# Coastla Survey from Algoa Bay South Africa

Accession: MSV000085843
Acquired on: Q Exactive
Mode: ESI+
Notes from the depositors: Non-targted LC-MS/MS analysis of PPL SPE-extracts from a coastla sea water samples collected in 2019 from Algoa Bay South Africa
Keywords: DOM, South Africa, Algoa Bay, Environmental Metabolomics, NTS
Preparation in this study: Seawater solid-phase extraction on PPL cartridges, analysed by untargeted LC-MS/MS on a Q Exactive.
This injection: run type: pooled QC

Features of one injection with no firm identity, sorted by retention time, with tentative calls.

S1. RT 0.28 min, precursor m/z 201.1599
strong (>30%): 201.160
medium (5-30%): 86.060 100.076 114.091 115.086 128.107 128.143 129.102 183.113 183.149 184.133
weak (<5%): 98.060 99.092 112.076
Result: Ion formula probably C10H21N2O2+.
Fragment ions: 201.160 = C10H21N2O2+ (precursor); 184.133 = C10H18NO2+ (NH3 lost); 129.102 = C6H13N2O+ (C4H8O lost); 128.143 = C8H18N+ (C2H3NO2 lost); 128.107 = C7H14NO+ (C3H7NO lost); 115.086 = C5H11N2O+ (C5H10O lost); 114.091 = C6H12NO+ (C4H9NO lost); 112.076 = C6H10NO+ (C4H11NO lost); 100.076 = C5H10NO+ (C5H11NO lost); 99.092 = C5H11N2+ (C5H10O2 lost); 98.060 = C5H8NO+ (C5H13NO lost); 86.060 = C4H8NO+ (C6H13NO lost)

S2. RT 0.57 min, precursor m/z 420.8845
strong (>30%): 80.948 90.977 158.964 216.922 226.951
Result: Reads as inorganic or metal-containing ion.

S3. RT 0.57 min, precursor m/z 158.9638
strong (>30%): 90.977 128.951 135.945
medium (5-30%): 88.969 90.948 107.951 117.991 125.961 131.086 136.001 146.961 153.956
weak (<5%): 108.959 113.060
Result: Reads as inorganic or metal-containing ion.

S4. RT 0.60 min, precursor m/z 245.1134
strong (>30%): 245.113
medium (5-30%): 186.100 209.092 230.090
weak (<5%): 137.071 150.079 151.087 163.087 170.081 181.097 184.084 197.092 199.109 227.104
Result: [M+H]+ of C10H16N2O5, probably Palythine, COC1=C(NCC(=O)O)CC(O)(CO)CC1=N. Likely class: Carboxylic acids and derivatives.
Possible structures for C10H16N2O5 [M+H]+ (probability): Palythine, COC1=C(NCC(=O)O)CC(O)(CO)CC1=N (0.79); other (0.21)
Fragment ions: 245.113 = C10H17N2O5+ (precursor); 230.090 = C9H14N2O5+•; 227.104 = C10H15N2O4+ (H2O lost); 209.092 = C10H13N2O3+ (2 H2O lost); 199.109 = C9H15N2O3+ (CH2O2 lost); 197.092 = C9H13N2O3+ (CH4O2 lost); 163.087 = C9H11N2O+ (CH6O4 lost); 151.087 = C8H11N2O+ (C2H6O4 lost); 137.071 = C7H9N2O+ (C3H8O4 lost)

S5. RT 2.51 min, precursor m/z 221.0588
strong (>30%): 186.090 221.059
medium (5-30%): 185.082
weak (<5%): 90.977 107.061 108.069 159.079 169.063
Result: Likely formula C10H9ClN4 ([M+H]+, ion C10H10ClN4+).
Possible structures for C10H9ClN4 [M+H]+ (probability): 4-N-(6-chloropyridazin-3-yl)benzene-1,4-diamine, Nc1ccc(Nc2ccc(Cl)nn2)cc1 (0.22); Nc1ccc(Nc2nccc(Cl)n2)cc1 (in silico) (0.03); other (0.75)
Fragment ions: 221.059 = C10H10ClN4+ (precursor); 186.090 = C10H10N4+•; 185.082 = C10H9N4+ (HCl lost); 108.069 = C6H8N2+•

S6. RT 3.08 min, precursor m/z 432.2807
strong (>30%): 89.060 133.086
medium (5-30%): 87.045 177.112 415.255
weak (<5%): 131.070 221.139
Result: [M+NH4]+ of C18H38O10, probably Nonaethylene glycol, OCCOCCOCCOCCOCCOCCOCCOCCOCCO. Likely class: Organooxygen compounds.
Possible structures for C18H38O10 [M+NH4]+ (probability): Nonaethylene glycol, OCCOCCOCCOCCOCCOCCOCCOCCOCCO (0.88); other (0.12)
Fragment ions: 415.255 = C18H39O10+ (NH3 lost); 177.112 = C8H17O4+ from *CCOCCOCCOCCO; 133.086 = C6H13O3+ from *CCOCCOCCO; 89.060 = C4H9O2+ from *CCOCCO; 87.045 = C4H7O2+

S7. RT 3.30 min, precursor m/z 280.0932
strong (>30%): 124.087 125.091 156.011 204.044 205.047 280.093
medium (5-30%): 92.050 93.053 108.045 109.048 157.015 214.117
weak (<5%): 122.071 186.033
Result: Small ions: 124.087 C6H10N3+, 122.071 C6H8N3+, 108.045 C6H6NO+, 92.050 C6H6N+.

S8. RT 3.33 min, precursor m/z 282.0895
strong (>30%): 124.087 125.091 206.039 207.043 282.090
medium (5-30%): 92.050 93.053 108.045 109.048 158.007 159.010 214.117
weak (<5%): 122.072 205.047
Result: Small ions: 124.087 C6H10N3+, 122.072 C6H8N3+, 108.045 C6H6NO+, 92.050 C6H6N+.

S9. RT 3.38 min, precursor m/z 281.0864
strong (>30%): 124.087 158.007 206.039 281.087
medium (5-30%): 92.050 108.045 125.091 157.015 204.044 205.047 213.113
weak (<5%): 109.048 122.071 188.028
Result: Small ions: 124.087 C6H10N3+, 108.045 C6H6NO+.

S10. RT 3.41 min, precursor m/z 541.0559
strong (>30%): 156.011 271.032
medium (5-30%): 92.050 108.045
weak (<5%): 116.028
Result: Possibly a dimer of the ion at 271.032. Small ions: 108.045 C6H6NO+, 92.050 C6H6N+.

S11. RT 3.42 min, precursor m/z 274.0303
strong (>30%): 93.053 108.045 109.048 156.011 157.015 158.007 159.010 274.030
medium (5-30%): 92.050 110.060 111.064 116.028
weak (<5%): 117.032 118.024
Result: Candidate ion formulas, none certain: C9H12N3O3S2+ 0.10. Small ions: 108.045 C6H6NO+, 92.050 C6H6N+.

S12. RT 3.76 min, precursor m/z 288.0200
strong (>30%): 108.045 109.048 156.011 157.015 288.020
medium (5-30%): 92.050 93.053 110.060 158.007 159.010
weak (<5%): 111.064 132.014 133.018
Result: Composition C10H11ClN3O3S+; not identified further.
Fragment ions: 288.020 = C10H11ClN3O3S+ (precursor); 159.010 = C4H5N3O2S+•; 156.011 = C6H6NO2S+ (C4H5ClN2O lost); 110.060 = C6H8NO+ (C4H3ClN2O2S lost); 108.045 = C6H6NO+ (C4H5ClN2O2S lost); 92.050 = C6H6N+ (C4H5ClN2O3S lost)

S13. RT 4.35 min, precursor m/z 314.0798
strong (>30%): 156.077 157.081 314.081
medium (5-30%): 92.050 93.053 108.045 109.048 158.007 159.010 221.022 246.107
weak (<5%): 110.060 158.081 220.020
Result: Small ions: 156.077 C6H10N3O2+, 110.060 C6H8NO+, 108.045 C6H6NO+, 92.050 C6H6N+.

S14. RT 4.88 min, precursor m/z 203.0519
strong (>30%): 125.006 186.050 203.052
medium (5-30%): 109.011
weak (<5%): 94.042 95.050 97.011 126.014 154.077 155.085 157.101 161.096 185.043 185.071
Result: Tentatively Diphenylsulfoxide, [O-][S+](c1ccccc1)c1ccccc1 (C12H10OS, [M+H]+). Likely class: Benzene and substituted derivatives.
Possible structures for C12H10OS [M+H]+ (probability): Diphenylsulfoxide, [O-][S+](c1ccccc1)c1ccccc1 (0.65); other (0.35)
Fragment ions: 203.052 = C12H11OS+ (precursor); 186.050 = C12H10S+•; 185.043 = C12H9S+ (H2O lost); 125.006 = C6H5OS+ (C6H6 lost); 109.011 = C6H5S+ (C6H6O lost); 97.011 = C5H5S+ (C7H6O lost)

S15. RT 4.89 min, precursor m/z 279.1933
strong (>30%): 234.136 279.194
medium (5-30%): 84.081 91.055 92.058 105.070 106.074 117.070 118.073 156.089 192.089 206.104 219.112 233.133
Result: Ion formula probably C20H24N+. The selected precursor is its M+1 isotope peak.

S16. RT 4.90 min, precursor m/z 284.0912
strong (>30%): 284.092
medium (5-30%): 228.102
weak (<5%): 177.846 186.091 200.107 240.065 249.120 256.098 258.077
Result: Ion formula probably C16H14NO4+.
Fragment ions: 284.092 = C16H14NO4+ (precursor); 258.077 = C14H12NO4+ (C2H2 lost); 256.098 = C15H14NO3+ (CO lost); 240.065 = C14H10NO3+ (C2H4O lost); 228.102 = C14H14NO2+ (C2O2 lost); 200.107 = C13H14NO+ (C3O3 lost); 186.091 = C12H12NO+ (C4H2O3 lost)

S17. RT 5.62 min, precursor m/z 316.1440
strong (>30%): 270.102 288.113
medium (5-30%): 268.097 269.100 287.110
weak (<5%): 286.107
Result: Losses from the precursor: C2H4 to 288.113, C2H6O to 270.102.

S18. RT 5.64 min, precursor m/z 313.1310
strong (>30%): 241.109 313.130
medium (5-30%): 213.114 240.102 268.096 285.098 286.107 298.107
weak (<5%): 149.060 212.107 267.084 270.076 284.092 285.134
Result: Candidate ion formulas, none certain: C16H17N4O3+ 0.10.

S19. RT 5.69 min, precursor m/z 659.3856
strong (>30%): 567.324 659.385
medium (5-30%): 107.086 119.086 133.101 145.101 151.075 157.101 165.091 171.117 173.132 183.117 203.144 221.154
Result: Candidate ion formulas, none certain: C41H56O5P+ 0.18. Small ions: 173.132 C13H17+, 171.117 C13H15+, 157.101 C12H13+, 145.101 C11H13+, 133.101 C10H13+, 119.086 C9H11+, 107.086 C8H11+.

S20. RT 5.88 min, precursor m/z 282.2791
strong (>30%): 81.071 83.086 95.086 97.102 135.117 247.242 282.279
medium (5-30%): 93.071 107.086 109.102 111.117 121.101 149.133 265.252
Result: Tentatively the lipid FA 18:1 amide (C18H35NO, [M+H]+).
Fragment ions: 282.279 = C18H36NO+ (precursor); 265.252 = C18H33O+ (NH3 lost); 247.242 = C18H31+ (H2O + NH3 lost); 149.133 = C11H17+ (C7H19NO lost); 135.117 = C10H15+ (C8H21NO lost); 121.101 = C9H13+ (C9H23NO lost); 111.117 = C8H15+ (C10H21NO lost); 109.102 = C8H13+ (C10H23NO lost); 107.086 = C8H11+ (C10H25NO lost); 97.102 = C7H13+ (C11H23NO lost); 95.086 = C7H11+ (C11H25NO lost); 93.071 = C7H9+ (C11H27NO lost); 83.086 = C6H11+ (C12H25NO lost); 81.071 = C6H9+

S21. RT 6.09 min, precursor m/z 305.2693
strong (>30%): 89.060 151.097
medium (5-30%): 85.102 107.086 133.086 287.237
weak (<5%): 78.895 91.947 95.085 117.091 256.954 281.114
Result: Tentatively 2-[2-(2-undecoxyethoxy)ethoxy]ethanol, CCCCCCCCCCCOCCOCCOCCO or a related isomer (C17H36O4, [M+H]+). Likely class: Organooxygen compounds.
Possible structures for C17H36O4 [M+H]+ (probability): 2-[2-(2-undecoxyethoxy)ethoxy]ethanol, CCCCCCCCCCCOCCOCCOCCO (0.70); 2-[2-[2-(8-methyldecoxy)ethoxy]ethoxy]ethanol, CCC(C)CCCCCCCOCCOCCOCCO (0.03); other (0.27)
Fragment ions: 151.097 = C6H15O4+ (C11H22 lost); 117.091 = C6H13O2+ (C11H24O2 lost); 107.086 = C8H11+ (C9H26O4 lost); 95.085 = C7H11+; 85.102 = C6H13+

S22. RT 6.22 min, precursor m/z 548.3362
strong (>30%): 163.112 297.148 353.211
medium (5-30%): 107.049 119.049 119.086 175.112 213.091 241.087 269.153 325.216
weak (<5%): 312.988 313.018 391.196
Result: Candidate ion formulas, none certain: C27H51NO8P+ 0.23. Small ions: 119.086 C9H11+, 107.049 C7H7O+.

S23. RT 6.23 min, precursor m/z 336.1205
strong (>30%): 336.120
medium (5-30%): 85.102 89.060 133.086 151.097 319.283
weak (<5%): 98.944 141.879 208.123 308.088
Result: Tentatively Coumarin 314, CCOC(=O)c1cc2cc3c4c(c2oc1=O)CCCN4CCC3 (C18H19NO4, [M+Na]+).
Possible structures for C18H19NO4 [M+Na]+ (probability): Coumarin 314, CCOC(=O)c1cc2cc3c4c(c2oc1=O)CCCN4CCC3 (0.63); other (0.37)
Fragment ions: 336.120 = C18H19NNaO4+ (precursor); 85.102 = C6H13+

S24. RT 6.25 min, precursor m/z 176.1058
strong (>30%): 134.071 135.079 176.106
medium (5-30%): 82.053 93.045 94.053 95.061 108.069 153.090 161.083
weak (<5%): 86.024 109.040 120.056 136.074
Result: Small ions: 161.083 C8H9N4+, 134.071 C7H8N3+.

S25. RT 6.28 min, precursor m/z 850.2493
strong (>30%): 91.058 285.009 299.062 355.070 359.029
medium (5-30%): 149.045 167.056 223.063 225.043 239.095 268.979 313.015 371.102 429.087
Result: Reads as siloxane background ion.

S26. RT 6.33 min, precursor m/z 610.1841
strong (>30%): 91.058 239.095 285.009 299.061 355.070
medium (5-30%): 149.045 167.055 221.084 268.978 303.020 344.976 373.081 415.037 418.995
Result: Reads as siloxane background ion.

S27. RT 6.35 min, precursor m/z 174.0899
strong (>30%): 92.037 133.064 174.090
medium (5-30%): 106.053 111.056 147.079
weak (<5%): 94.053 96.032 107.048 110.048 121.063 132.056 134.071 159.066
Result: Losses from the precursor: HCN to 147.079. Small ions: 134.071 C7H8N3+, 132.056 C7H6N3+.

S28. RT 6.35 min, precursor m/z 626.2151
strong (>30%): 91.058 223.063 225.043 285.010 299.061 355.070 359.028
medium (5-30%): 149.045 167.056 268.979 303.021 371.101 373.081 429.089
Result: Reads as siloxane background ion.

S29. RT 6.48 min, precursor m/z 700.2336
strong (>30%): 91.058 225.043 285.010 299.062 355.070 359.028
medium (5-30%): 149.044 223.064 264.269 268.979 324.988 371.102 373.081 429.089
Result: Reads as siloxane background ion.
